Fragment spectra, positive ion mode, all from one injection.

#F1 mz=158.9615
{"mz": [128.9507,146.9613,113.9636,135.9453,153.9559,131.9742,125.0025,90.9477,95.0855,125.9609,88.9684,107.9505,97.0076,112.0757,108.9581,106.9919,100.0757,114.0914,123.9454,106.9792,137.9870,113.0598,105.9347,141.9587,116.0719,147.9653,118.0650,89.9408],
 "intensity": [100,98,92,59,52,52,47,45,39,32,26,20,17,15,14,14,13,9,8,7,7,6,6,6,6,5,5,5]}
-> Reads as inorganic or metal-containing ion. Elutes at 2.1 min.

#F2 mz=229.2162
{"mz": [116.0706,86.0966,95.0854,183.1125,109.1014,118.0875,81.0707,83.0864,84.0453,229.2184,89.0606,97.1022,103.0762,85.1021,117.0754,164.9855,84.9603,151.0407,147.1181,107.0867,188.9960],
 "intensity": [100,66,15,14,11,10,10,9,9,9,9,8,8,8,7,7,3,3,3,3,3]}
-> Low-mass fragments fit 103.0762 C5H11O2+, 89.0606 C4H9O2+, 85.1021 C6H13+, 83.0864 C6H11+. Elutes at 2.1 min.

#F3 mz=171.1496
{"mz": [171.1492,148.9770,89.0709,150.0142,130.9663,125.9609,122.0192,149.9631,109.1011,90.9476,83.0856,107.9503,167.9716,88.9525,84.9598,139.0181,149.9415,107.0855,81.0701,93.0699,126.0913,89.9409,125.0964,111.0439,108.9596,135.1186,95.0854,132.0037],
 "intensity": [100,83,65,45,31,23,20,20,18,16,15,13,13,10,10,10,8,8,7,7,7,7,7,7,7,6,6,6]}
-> Ion formula probably C9H19N2O+. Some main peaks are unassigned, so the spectrum may be mixed. Elutes at 2.1 min.

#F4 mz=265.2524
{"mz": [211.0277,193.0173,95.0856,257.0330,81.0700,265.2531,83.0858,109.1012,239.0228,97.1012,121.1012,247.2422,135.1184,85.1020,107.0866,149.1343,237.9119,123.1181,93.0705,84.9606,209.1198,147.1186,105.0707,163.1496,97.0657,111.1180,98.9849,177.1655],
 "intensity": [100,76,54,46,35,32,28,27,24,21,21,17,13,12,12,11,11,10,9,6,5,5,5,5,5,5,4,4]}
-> The ion is C18H33O+. Elutes at 2.1 min.

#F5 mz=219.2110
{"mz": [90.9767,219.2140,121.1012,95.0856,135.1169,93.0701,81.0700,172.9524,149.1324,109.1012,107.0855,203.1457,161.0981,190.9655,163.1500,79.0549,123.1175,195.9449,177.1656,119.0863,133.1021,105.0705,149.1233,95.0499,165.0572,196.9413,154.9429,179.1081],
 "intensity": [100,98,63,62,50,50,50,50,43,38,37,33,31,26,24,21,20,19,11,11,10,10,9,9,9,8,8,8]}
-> Ion formula probably C16H27+. Elutes at 2.1 min.
Peak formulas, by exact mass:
- 79.0549 C6H7+ loss of C10H20
- 81.0700 C6H9+ loss of C10H18
- 93.0701 C7H9+ loss of C9H18
- 95.0856 C7H11+ loss of C9H16
- 105.0705 C8H9+ loss of C8H18
- 107.0855 C8H11+ loss of C8H16
- 109.1012 C8H13+ loss of C8H14
- 119.0863 C9H11+ loss of C7H16
- 133.1021 C10H13+ loss of C6H14

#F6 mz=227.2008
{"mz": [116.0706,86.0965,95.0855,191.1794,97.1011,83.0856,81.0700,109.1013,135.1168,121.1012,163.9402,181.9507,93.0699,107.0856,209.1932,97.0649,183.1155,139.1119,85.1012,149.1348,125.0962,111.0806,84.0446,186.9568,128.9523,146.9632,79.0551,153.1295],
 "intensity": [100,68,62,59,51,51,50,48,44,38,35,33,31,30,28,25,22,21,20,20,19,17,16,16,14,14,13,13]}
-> Neutral losses: 2 H2O to 191.1794. Low-mass fragments fit 139.1119 C9H15O+, 125.0962 C8H13O+, 111.0806 C7H11O+, 109.1013 C8H13+, 97.1011 C7H13+, 97.0649 C6H9O+, 95.0855 C7H11+, 85.1012 C6H13+, 83.0856 C6H11+, 81.0700 C6H9+. Elutes at 2.1 min.

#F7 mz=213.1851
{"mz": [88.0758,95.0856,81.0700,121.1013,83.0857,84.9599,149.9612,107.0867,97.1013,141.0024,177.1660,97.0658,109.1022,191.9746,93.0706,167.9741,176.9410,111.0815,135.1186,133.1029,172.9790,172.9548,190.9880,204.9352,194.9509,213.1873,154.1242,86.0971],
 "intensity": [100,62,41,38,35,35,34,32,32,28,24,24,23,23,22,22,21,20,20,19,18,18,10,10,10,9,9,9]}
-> Likely formula C13H24O2 ([M+H]+, ion C13H25O2+). Some main peaks are unassigned, so the spectrum may be mixed. Elutes at 2.1 min.

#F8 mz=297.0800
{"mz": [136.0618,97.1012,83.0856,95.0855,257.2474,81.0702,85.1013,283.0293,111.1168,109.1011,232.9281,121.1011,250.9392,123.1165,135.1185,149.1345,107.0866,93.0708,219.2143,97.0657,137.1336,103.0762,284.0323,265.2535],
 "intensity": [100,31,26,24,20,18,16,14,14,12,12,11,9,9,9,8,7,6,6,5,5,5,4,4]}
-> Low-mass fragments fit 111.1168 C8H15+, 109.1011 C8H13+, 97.1012 C7H13+, 97.0657 C6H9O+, 95.0855 C7H11+, 93.0708 C7H9+, 85.1013 C6H13+, 83.0856 C6H11+, 81.0702 C6H9+. Elutes at 2.1 min.

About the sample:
The study covers: Homo sapiens, Propionibacterium acnes
Instrument: Q Exactive
Preparation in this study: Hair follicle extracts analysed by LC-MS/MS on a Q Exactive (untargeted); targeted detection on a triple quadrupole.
Material: hair follicle extract
Data set: hair follicles propimycin detection
Keywords: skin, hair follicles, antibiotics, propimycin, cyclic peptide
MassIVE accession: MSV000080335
